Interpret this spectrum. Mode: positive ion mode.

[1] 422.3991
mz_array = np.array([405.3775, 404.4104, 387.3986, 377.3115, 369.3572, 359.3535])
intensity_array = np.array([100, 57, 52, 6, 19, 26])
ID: Tentative composition C27H52NO2+. A better scan would help confirm this. Elutes at 41.5 min.

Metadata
Sample origin: Homo sapiens
Acquired on: LTQ Orbitrap Velos
Study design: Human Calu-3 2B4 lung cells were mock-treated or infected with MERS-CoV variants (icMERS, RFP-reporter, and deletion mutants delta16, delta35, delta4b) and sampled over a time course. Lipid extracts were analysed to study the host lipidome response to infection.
Treatment: MERS-CoV delta16 mutant infection
Material: Calu-3 2B4 cells
Method: lipidomics, positive mode
Time: 18 hours
Project: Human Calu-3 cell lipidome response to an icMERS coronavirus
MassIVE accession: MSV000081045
